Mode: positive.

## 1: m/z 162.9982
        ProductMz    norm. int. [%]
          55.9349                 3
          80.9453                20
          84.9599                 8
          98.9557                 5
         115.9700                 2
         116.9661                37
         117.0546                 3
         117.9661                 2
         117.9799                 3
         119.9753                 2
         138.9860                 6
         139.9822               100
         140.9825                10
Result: Likely inorganic or metal-containing ion. It comes off at 0.1 min.

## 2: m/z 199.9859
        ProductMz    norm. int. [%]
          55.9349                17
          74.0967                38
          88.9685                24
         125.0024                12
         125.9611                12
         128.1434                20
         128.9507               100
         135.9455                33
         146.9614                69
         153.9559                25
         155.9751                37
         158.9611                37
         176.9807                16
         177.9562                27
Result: Likely inorganic or metal-containing ion. It comes off at 0.1 min.

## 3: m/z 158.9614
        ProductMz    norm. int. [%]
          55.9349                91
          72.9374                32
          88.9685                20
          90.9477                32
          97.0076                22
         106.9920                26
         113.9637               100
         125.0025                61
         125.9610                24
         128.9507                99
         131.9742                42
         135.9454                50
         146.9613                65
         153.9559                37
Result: Likely inorganic or metal-containing ion. It comes off at 0.1 min.

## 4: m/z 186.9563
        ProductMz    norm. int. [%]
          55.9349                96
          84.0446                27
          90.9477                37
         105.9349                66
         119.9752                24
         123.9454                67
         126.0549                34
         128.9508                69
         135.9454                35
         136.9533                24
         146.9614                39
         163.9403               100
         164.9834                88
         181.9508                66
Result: Likely inorganic or metal-containing ion. It comes off at 0.1 min.

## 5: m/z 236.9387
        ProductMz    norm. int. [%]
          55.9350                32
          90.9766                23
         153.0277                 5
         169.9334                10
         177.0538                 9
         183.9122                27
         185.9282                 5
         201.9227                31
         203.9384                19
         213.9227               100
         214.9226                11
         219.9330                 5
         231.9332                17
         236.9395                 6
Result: Likely inorganic or metal-containing ion. It comes off at 0.1 min.

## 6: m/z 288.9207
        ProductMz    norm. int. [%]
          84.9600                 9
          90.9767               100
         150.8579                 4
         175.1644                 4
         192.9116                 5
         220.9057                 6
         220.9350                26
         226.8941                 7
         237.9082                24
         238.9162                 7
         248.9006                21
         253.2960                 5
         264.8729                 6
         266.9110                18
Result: Likely inorganic or metal-containing ion. It comes off at 0.1 min.

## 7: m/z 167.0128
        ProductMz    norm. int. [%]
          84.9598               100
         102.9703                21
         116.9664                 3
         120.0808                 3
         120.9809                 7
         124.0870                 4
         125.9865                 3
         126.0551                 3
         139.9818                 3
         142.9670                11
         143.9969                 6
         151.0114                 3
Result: Likely calcium adduct ion: CaC5H7N2O2+. It comes off at 0.1 min.

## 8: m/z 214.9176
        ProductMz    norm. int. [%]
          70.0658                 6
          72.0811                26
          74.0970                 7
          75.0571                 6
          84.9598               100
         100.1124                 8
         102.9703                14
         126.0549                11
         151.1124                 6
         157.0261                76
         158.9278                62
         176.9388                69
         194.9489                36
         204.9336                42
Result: Likely inorganic or metal-containing ion. It comes off at 0.1 min.

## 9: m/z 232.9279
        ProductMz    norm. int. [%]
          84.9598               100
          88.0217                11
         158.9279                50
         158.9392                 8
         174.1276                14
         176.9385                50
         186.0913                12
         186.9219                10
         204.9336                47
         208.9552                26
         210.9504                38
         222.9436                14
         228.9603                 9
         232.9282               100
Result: Likely inorganic or metal-containing ion. It comes off at 0.2 min.

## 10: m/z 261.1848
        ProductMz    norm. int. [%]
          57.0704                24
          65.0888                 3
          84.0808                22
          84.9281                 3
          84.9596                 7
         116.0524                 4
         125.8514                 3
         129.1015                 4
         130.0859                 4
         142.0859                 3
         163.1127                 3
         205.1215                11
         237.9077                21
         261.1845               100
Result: Losses from the precursor: C4H8 to 205.1215. By mass alone: 163.1127 C11H15O+, 84.0808 C5H10N+, 57.0704 C4H9+. No formula scored well. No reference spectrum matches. It comes off at 0.2 min.

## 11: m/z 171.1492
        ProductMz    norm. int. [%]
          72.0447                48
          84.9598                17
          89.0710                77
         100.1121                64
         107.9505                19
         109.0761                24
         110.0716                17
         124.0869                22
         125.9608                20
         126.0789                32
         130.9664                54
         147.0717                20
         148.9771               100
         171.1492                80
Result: C9H19N2O+; most likely C9H18N2O as [M+H]+. No structure assigned. It comes off at 0.2 min.

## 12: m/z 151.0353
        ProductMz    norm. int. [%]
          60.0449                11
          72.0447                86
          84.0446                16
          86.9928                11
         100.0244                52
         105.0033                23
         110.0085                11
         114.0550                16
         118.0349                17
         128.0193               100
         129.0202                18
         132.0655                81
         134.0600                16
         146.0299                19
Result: Likely magnesium adduct ion: MgC5H7N2O2+. A better scan would help confirm this. It comes off at 0.2 min.

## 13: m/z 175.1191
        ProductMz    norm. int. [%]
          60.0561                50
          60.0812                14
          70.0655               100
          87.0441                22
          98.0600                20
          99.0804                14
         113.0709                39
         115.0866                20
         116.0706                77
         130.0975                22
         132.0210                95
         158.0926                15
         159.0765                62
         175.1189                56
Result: Losses from the precursor: NH3 to 158.0926, CH3NO to 130.0975. Likely Arginine, NC(N)=NCCCC(N)C(=O)O (C6H14N4O2, [M+H]+). Likely class: Carboxylic acids and derivatives. It comes off at 0.3 min.
Candidates for C6H14N4O2 [M+H]+, with the chance of each: Arginine, NC(N)=NCCCC(N)C(=O)O: 0.84 | other: 0.16

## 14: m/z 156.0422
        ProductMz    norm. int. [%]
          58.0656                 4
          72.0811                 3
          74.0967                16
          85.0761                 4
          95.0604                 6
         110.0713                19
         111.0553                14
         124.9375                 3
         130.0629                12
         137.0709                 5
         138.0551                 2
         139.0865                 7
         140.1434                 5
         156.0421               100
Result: Losses from the precursor: H3PO4 to 58.0656. Tentative composition C3H11NO4P+. The call may need more than this one scan. It comes off at 0.3 min.

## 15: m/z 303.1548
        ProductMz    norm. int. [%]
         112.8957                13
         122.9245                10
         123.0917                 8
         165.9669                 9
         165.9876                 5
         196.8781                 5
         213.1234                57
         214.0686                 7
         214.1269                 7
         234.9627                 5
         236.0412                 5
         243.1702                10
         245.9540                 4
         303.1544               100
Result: Losses from the precursor: C6H12O6 to 123.0917. Tentative composition C13H23N2O6+. A better scan would help confirm this. It comes off at 0.3 min.

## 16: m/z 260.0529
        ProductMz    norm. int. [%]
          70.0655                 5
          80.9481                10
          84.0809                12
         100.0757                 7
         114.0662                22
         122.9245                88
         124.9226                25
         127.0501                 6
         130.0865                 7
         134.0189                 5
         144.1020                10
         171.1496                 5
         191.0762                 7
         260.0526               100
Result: Tentative composition C6H15NO8P+. A better scan would help confirm this. It comes off at 0.3 min.

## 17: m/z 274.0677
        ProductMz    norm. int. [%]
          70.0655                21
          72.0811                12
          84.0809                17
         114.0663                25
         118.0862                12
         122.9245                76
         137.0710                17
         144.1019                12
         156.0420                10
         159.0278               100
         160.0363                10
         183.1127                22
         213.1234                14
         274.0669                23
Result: By mass alone: 84.0809 C5H10N+, 72.0811 C4H10N+, 70.0655 C4H8N+. No formula scored well. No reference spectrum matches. It comes off at 0.3 min.

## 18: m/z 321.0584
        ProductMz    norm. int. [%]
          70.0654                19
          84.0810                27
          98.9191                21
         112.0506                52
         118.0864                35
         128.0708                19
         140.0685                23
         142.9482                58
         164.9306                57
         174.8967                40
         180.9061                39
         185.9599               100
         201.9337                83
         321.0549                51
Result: By mass alone: 118.0864 C5H12NO2+, 84.0810 C5H10N+, 70.0654 C4H8N+. No formula scored well. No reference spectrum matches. It comes off at 0.3 min.

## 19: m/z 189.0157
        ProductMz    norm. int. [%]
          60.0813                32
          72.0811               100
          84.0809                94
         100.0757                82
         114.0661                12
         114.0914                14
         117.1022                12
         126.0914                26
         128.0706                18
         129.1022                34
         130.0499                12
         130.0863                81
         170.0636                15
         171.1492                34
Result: No formula scored well. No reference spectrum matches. It comes off at 0.3 min.

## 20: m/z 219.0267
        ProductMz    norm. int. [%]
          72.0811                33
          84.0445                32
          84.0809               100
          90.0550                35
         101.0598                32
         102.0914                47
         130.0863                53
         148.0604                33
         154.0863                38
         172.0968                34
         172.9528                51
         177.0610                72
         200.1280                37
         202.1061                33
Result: By mass alone: 90.0550 C3H8NO2+, 84.0445 C4H6NO+. No formula scored well. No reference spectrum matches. It comes off at 0.3 min.

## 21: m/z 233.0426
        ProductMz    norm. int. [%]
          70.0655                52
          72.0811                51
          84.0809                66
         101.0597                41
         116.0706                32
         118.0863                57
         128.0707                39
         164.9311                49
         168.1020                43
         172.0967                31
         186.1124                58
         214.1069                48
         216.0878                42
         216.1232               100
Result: By mass alone: 84.0809 C5H10N+, 72.0811 C4H10N+, 70.0655 C4H8N+. No formula scored well. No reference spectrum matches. It comes off at 0.3 min.

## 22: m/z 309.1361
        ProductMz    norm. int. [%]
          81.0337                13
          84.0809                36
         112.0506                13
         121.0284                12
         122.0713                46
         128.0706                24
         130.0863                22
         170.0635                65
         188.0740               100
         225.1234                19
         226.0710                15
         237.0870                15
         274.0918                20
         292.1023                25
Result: Tentative composition C14H21N4O2S+. A better scan would help confirm this. It comes off at 0.3 min.
Candidates for C14H21N4O2S [M]+, with the chance of each: Cc1ncc(C[n+]2c(CCO)sc(CCO)c2C)c(N)n1: 0.38 | other: 0.62

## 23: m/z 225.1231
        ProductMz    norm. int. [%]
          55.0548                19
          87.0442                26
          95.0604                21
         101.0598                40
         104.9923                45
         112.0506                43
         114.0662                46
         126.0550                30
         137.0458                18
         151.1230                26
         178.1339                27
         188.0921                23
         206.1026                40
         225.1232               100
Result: Losses from the precursor: C2H2O3 to 151.1230. Tentative composition C11H17N2O3+. It comes off at 0.3 min.
Candidates for C11H16N2O3 [M+H]+, with the chance of each: Talbutal, C=CCC1(C(C)CC)C(=O)NC(=O)NC1=O: 0.10 | other: 0.90

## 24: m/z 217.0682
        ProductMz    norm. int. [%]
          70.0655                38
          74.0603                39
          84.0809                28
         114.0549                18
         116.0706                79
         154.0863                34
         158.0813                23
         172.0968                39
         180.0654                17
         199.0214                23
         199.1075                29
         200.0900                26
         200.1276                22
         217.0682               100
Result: By mass alone: 114.0549 C5H8NO2+, 74.0603 C3H8NO+, 70.0655 C4H8N+. No formula scored well. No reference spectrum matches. It comes off at 0.3 min.

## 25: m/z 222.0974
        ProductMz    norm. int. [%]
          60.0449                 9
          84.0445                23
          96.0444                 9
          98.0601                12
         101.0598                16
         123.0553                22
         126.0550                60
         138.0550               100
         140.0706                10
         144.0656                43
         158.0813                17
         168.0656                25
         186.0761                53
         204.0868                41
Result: Losses from the precursor: H2O to 204.0868, 2 H2O to 186.0761, 3 H2O to 168.0656, CH2O2 + H2O to 158.0813. Assigned ions: 186.0761 C8H12NO4+, 144.0656 C6H10NO3+, 138.0550 C7H8NO2+, 126.0550 C6H8NO2+. [M+H]+ of C8H15NO6; probably N-acetylglucosamine, CC(=O)NC1C(O)OC(CO)C(O)C1O or a near isomer. It comes off at 0.3 min.

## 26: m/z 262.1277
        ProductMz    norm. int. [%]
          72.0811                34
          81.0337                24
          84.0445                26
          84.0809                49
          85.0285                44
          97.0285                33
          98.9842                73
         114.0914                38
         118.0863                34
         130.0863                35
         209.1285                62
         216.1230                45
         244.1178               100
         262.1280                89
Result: Losses from the precursor: H2O to 244.1178, CH2O2 to 216.1230, C5H8O4 to 130.0863. Tentative composition C11H20NO6+. A better scan would help confirm this. It comes off at 0.3 min.

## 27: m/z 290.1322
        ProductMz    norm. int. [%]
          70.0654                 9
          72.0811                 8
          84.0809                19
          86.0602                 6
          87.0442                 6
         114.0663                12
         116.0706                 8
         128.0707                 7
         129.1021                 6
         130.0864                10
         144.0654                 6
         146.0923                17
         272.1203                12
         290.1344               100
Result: Tentative composition C11H20N3O6+. It comes off at 0.3 min.

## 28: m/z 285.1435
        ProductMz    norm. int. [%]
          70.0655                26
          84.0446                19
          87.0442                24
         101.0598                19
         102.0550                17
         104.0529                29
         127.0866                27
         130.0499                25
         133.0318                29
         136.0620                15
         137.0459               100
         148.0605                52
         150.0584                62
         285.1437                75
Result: Tentative composition C13H21N2O5+. A better scan would help confirm this. It comes off at 0.3 min.

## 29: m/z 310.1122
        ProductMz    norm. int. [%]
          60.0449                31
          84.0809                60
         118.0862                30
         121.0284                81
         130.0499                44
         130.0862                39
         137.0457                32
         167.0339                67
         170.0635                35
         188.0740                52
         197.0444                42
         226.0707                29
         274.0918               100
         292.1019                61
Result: Losses from the precursor: H2O to 292.1019, 2 H2O to 274.0918, C6H12O6 to 130.0499. C11H20NO9+; most likely C11H19NO9 as [M+H]+. No structure assigned. It comes off at 0.3 min.
Candidates for C11H19NO9 [M+H]+, with the chance of each: Aceneuramic acid, CC(=O)NC(C(O)CC(=O)C(=O)O)C(O)C(O)C(O)CO: 0.30 | N-acetylneuraminate, CC(=O)NC1C(O)CC(O)(C(=O)O)OC1C(O)C(O)CO: 0.19 | CC(=O)NC1C(C(=O)O)OC(C(O)C(O)CO)C(O)C1O: 0.05 | CC(=O)NC1C(O)CC(O)(C(=O)O)OC(C(O)CO)C1O: 0.04 | CC(=O)NC1C(O)CC(O)(C(=O)O)OC(CO)C(O)C1O: 0.04 | other: 0.38

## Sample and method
Sample origin: Mus musculus
MS platform: Q Exactive
Study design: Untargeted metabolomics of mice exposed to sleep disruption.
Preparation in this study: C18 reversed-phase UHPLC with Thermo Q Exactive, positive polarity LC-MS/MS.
Sample metadata: strain: C57BL/6N; treatment: sleep disruption (group not specified); method: C18 reversed-phase UHPLC, positive mode, Q Exactive
Title: ONR MouseStudy
Keywords: Sleep disruption
